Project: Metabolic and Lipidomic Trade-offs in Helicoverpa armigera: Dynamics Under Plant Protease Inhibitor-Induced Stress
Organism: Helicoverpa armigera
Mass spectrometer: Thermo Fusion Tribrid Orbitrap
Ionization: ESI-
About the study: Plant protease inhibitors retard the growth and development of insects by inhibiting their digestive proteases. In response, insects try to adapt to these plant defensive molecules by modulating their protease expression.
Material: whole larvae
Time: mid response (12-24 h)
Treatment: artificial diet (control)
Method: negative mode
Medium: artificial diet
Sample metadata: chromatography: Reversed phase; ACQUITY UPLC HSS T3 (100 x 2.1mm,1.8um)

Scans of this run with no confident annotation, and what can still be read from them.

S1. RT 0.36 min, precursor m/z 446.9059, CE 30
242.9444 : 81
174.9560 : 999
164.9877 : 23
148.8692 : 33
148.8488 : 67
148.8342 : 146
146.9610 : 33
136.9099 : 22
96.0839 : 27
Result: Likely inorganic or metal-containing ion. Confidence 0.80.

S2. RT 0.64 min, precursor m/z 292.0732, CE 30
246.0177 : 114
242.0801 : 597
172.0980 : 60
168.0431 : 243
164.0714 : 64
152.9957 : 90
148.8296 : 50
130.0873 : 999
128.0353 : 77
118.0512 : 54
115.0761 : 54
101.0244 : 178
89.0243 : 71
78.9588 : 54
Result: [M+Cl]- of C8H20NO6P; best candidate, uncertain: Glycero-3-phosphocholine, C[N+](C)(C)CCOP(=O)([O-])OCC(O)CO. Confidence 0.56.
Candidates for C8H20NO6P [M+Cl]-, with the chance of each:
Glycero-3-phosphocholine, C[N+](C)(C)CCOP(=O)([O-])OCC(O)CO (0.56)
something else (0.44)
Fragment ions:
89.0243: C3H5O3-
101.0244: C4H5O3-
115.0761: C6H11O2-
118.0512: C4H8NO3-
128.0353: C5H6NO3-
130.0873: C6H12NO2-
172.0980: C8H14NO3-

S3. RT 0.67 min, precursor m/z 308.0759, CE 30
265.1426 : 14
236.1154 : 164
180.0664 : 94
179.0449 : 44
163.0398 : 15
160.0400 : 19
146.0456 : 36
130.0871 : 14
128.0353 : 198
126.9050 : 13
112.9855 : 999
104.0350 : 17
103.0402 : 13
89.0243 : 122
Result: Formula: undetermined. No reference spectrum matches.

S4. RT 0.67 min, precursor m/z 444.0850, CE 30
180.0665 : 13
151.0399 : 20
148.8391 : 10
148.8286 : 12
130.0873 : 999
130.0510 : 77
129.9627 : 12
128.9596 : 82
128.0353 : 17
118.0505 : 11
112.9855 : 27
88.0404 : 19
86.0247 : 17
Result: Formula: undetermined. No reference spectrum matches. The spectrum may be mixed.

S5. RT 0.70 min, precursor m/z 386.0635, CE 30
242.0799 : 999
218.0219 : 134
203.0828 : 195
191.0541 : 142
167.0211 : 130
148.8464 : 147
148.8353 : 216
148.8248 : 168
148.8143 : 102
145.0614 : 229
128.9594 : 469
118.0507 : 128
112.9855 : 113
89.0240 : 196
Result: Formula: undetermined. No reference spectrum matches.

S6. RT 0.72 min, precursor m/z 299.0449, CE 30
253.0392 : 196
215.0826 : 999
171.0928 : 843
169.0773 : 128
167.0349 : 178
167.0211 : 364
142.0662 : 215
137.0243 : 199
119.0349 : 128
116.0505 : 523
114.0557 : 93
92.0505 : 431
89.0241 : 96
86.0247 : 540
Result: Candidate ion formulas, none certain: C12H12ClN2O5- (score 0.20, explains 88%). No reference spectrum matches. The spectrum may be mixed.

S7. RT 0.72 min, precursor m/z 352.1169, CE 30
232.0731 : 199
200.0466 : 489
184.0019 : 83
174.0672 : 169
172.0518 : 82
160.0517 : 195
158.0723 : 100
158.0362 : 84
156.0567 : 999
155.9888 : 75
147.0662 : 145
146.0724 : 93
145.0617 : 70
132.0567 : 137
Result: Candidate ion formulas, none certain: C15H18N3O7- (score 0.11, explains 96%). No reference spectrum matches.

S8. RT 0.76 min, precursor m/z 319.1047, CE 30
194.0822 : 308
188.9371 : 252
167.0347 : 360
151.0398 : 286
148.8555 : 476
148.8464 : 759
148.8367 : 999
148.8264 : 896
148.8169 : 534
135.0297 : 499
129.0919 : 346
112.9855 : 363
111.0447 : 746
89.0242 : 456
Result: Tentative composition C13H19O9-. This scan alone may not settle the call. Much of the strong signal is not assigned to this ion.
